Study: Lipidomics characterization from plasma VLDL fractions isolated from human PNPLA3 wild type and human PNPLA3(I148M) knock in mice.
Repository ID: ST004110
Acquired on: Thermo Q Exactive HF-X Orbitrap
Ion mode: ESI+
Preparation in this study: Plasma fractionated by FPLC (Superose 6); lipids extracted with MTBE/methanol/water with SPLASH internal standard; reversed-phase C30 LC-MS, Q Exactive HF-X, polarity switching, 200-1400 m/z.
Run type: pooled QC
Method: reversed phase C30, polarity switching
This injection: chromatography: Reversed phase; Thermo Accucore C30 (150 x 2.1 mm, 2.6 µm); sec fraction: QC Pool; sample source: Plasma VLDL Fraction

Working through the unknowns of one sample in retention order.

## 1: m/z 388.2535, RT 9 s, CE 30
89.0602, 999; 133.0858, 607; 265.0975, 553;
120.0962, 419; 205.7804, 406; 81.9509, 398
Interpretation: [M+NH4]+ of C16H34O9, probably Octaethylene glycol, OCCOCCOCCOCCOCCOCCOCCOCCO. Much of the strong signal is not assigned to this ion. The spectrum may be mixed.

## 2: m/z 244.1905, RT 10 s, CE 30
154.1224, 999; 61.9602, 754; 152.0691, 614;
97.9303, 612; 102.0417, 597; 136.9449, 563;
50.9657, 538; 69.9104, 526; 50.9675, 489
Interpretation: Ion formula probably C13H26NO3+. Much of the strong signal is not assigned to this ion.

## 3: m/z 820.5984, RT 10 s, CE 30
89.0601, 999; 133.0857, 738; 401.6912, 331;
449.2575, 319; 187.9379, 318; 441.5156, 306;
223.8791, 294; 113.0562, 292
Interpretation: Ion formula probably C40H86NO15+. This spectrum alone may not be enough to confirm it.

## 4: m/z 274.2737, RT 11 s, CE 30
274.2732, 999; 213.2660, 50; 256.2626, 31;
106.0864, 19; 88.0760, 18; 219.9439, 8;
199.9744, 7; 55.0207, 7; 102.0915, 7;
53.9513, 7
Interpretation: Ion formula C16H36NO2+; adduct and structure open.

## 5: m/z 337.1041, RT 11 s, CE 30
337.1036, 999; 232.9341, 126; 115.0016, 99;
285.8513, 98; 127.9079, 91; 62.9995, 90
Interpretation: Ion formula probably C18H18NaO5+. Another ion of the same compound would help confirm this.

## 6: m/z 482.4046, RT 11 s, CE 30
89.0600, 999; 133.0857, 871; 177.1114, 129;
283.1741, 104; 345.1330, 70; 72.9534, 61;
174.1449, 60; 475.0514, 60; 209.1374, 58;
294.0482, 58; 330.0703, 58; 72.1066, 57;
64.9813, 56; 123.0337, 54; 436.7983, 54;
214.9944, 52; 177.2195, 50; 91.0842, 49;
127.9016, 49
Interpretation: Likely formula C25H52O7 ([M+NH4]+, ion C25H56NO7+). Class: Organooxygen compounds. A better scan would help confirm this. Confidence 0.87.
Candidates for C25H52O7 [M+NH4]+, with the chance of each: CCCCCCCCCCCCCOCCOCCOCCOCCOCCOCCO: 0.25; CCCCCCCCCCCC(C)OCCOCCOCCOCCOCCOCCO (in silico): 0.05; none of these: 0.70

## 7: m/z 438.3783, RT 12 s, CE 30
89.0601, 999; 133.0858, 843; 239.1488, 367 [C10H23O6+];
177.1122, 134; 101.0432, 95; 169.0687, 83;
229.7987, 82; 343.1231, 81; 266.7325, 80;
147.9135, 75; 103.0452, 73
Interpretation: Likely formula C23H48O6 ([M+NH4]+, ion C23H52NO6+). Class: Organooxygen compounds. Confidence 0.87.
Candidates for C23H48O6 [M+NH4]+, with the chance of each: 2-[2-[2-[2-(2-tridecoxyethoxy)ethoxy]ethoxy]ethoxy]ethanol, CCCCCCCCCCCCCOCCOCCOCCOCCOCCO: 0.13; CCCCCCCCCCCC(C)OCCOCCOCCOCCOCCO (in silico): 0.08; CCCCCCCC(CCCCC)OCCOCCOCCOCCOCCO: 0.03; none of these: 0.76

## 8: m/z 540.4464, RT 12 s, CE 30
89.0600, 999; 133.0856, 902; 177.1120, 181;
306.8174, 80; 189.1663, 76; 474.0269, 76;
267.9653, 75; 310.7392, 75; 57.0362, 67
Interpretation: Tentatively CCCCCCCCCCCCCCOCCOCCOCCOCCOCCOCCOCCO or a related isomer (C28H58O8, [M+NH4]+). Class: Organooxygen compounds. Confidence 0.52.
Candidates for C28H58O8 [M+NH4]+, with the chance of each: CCCCCCCCCCCCCCOCCOCCOCCOCCOCCOCCOCCO: 0.35; none of these: 0.65
